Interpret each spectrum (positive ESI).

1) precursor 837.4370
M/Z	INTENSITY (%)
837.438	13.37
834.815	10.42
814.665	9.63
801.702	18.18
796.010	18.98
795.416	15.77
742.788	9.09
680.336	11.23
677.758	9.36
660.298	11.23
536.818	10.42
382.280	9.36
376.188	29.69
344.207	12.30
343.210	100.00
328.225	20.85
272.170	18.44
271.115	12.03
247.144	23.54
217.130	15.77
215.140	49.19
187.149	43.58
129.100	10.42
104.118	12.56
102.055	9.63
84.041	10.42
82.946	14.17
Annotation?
Low-mass fragments fit 104.118 C4H14N3+, 102.055 C4H8NO2+. It comes off at 200 s.

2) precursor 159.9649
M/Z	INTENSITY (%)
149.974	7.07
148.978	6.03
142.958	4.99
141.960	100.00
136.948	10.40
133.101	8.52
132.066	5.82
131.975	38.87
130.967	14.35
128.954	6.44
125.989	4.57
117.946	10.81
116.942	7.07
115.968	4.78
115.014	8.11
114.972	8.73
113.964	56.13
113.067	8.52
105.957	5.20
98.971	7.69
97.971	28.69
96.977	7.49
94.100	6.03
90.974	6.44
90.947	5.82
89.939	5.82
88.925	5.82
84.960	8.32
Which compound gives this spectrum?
Reads as inorganic or metal-containing ion. It comes off at 110 s.

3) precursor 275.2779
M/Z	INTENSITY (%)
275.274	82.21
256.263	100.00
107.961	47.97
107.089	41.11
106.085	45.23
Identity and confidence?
Tentative composition C16H36NO2+. The selected precursor is its M+1 isotope peak. It comes off at 440 s.

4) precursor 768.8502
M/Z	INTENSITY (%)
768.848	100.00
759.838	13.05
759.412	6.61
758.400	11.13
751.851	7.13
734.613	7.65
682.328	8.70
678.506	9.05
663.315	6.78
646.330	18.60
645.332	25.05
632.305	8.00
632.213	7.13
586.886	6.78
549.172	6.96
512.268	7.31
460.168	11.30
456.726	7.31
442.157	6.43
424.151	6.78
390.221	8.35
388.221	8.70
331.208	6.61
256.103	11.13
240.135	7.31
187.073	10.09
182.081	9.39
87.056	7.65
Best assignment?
Low-mass fragments fit 87.056 C3H7N2O+. It comes off at 151 s.

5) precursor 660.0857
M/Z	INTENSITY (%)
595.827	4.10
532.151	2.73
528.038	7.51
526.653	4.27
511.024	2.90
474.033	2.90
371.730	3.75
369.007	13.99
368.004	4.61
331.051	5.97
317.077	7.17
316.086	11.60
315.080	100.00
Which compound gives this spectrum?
Candidate ion formulas, none certain: C28H22NO18+ 0.09. It comes off at 27 s.

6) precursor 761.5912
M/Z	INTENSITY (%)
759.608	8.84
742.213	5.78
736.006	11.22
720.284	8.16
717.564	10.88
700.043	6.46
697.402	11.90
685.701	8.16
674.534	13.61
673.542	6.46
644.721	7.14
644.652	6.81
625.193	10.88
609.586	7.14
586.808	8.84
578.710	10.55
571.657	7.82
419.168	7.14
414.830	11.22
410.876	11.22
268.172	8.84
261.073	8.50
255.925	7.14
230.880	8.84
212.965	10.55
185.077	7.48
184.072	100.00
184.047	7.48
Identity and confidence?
Tentative composition C42H83NO8P+. The selected precursor is its M+1 isotope peak. It comes off at 258 s.

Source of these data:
Sample origin: Homo sapiens
MS platform: maXis
Project: DrugMetabolism
Accession: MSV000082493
